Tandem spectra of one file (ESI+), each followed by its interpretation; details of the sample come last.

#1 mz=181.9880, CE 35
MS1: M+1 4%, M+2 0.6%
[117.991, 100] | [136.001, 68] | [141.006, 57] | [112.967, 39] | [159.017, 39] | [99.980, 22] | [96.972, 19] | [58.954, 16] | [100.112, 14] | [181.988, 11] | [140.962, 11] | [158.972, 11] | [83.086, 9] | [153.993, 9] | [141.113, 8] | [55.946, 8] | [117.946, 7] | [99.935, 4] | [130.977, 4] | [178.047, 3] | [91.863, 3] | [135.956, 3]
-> No annotation. RT = 60 s

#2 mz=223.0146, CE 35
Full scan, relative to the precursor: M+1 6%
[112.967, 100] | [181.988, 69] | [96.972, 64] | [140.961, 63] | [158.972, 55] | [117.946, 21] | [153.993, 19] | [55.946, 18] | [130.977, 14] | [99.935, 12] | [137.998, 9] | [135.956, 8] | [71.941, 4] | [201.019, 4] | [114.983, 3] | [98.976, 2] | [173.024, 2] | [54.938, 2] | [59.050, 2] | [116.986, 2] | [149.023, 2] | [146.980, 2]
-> Reads as inorganic or metal-containing ion. RT = 62 s

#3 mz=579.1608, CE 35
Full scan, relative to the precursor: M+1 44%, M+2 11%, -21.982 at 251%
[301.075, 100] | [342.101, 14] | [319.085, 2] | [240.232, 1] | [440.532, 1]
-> Best ion formula, uncertain: C36H30NaO2P2+. RT = 65 s

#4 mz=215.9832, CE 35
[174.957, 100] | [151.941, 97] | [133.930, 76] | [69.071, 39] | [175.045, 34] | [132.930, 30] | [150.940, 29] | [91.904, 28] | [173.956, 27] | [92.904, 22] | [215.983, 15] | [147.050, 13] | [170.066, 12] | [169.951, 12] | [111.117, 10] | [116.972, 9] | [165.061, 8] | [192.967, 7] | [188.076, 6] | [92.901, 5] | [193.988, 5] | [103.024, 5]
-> Reads as inorganic or metal-containing ion. The spectrum may be mixed. RT = 68 s

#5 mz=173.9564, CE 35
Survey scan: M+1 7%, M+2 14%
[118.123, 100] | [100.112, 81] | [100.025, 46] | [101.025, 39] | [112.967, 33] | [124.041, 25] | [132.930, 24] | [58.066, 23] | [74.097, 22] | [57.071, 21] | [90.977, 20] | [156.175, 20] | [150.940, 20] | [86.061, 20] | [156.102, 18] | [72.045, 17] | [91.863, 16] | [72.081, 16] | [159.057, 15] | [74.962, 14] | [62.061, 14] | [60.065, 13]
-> Not annotated. RT = 73 s

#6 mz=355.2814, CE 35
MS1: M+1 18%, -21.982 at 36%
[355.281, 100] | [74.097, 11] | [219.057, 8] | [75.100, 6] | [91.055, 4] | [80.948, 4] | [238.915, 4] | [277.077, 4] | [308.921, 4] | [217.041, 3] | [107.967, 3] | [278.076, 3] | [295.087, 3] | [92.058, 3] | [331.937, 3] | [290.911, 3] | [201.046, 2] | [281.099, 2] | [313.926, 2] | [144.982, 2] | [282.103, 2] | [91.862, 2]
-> Best ion formula, uncertain: C19H40NaO4+. Another ion of the same compound would help confirm this. RT = 90 s

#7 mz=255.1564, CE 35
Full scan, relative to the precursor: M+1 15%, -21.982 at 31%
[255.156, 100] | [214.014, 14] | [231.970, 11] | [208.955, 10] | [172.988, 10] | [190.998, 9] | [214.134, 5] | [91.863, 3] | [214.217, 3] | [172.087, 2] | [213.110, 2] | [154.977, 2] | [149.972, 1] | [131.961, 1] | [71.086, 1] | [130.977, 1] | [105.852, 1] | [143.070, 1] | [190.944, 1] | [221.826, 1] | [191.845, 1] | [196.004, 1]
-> Composition C12H24NaO4+; not identified further. Another ion of the same compound would help confirm this. RT = 101 s

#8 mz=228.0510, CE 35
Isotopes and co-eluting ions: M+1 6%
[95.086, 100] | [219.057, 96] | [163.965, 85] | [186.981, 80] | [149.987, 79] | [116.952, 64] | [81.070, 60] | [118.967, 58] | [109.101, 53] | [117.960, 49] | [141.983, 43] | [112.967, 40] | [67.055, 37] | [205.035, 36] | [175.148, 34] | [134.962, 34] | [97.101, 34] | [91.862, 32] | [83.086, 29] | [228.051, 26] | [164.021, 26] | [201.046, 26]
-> Unassigned. RT = 102 s

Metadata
Mass spectrometer: Thermo Q Exactive Orbitrap
Run type: blank
Data set: Metabolomic analysis of Axon Regeneration in Xenopus laevis Retina
